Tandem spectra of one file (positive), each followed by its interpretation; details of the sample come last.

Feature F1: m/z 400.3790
115.9626 <7>
188.1079 <4>
199.1040 <4>
228.1353 <11>
311.2931 <100> (C20H39O2+ loss of C4H11NO)
312.2961 <21>
347.1775 <5>
373.1941 <8>
387.2057 <4>
400.3731 <10> (C24H50NO3+ precursor)
ID: Composition C24H50NO3+; not identified further. This scan alone may not settle the call. Confidence 0.97. Retention 7.5 min.

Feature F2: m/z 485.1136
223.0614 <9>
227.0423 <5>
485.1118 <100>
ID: Likely siloxane background ion. This scan alone may not settle the call. Confidence 0.93. Retention 7.7 min.

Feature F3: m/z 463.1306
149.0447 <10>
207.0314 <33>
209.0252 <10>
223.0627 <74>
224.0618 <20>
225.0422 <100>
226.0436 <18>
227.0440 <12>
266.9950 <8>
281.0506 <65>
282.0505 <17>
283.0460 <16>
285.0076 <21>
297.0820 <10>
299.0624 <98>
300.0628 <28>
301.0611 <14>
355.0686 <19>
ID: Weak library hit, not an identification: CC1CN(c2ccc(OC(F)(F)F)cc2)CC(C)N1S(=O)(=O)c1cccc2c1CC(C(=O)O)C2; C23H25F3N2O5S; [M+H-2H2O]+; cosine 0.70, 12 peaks. Retention 7.7 min.

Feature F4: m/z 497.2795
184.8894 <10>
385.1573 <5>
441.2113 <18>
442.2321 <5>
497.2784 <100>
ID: Composition C28H43NaO4P+; not identified further. This ion alone may not settle the call. Retention 8.2 min.

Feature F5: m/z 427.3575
137.0977 <4>
149.0959 <12> (C10H13O+)
151.0748 <5> (C9H11O2+)
163.1102 <4>
165.0906 <100> (C10H13O2+)
166.0926 <13>
173.0937 <4>
175.1123 <4>
177.0878 <8>
187.1102 <3>
189.0889 <5>
191.1046 <9>
203.1056 <9> (C13H15O2+)
203.1426 <4>
205.1214 <15> (C13H17O2+)
219.1396 <6>
231.1394 <4>
412.3282 <4>
ID: Likely formula C29H46O2 ([M+H]+, ion C29H47O2+). Likely class: Prenol lipids. This scan alone may not settle the call. Confidence 0.70. Retention 8.2 min.
Ranked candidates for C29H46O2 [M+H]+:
- CC(C)=CCCC(C)=CCCC(C)CCCC1(C)CCc2c(C)c(O)c(C)c(C)c2O1 (0.30)
- CC(C)=CCCC(C)=CCCC(C)=CCCC(C)CCc1c(C)c(O)c(C)c(C)c1O (0.05)
- none of these (0.65)

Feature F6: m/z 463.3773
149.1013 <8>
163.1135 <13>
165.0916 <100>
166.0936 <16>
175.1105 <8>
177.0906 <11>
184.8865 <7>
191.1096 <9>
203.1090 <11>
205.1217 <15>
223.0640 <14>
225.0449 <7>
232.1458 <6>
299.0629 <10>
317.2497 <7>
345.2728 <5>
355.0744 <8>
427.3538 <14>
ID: Composition C29H51O4+; not identified further. This scan alone may not settle the call. Retention 8.3 min.

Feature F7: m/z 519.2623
251.0461 <8>
307.1098 <12> (C23H15O+)
363.1685 <14> (C22H23N2O3+)
364.1718 <5>
419.2422 <4>
517.3708 <5>
519.2599 <100> (C32H36N2NaO3+ precursor)
ID: Tentative composition C32H36N2NaO3+. This ion alone may not settle the call. Confidence 0.70. Retention 8.3 min.

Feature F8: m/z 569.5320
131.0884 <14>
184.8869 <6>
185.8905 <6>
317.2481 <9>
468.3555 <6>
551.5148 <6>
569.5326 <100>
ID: Likely inorganic or metal-containing ion. This scan alone may not settle the call. Confidence 0.78. Retention 8.4 min.

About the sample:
Species: Acinonyx jubatus
Mass spectrometer: maXis
Preparation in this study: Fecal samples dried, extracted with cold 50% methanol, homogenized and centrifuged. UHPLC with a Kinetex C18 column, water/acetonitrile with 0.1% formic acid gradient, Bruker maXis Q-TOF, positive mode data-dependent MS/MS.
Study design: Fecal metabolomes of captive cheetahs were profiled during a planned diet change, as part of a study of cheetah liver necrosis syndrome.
This injection: method: C18 UHPLC, maXis Q-TOF, positive mode; material: feces; extract: 50% methanol; treatment: beef-only diet
Study: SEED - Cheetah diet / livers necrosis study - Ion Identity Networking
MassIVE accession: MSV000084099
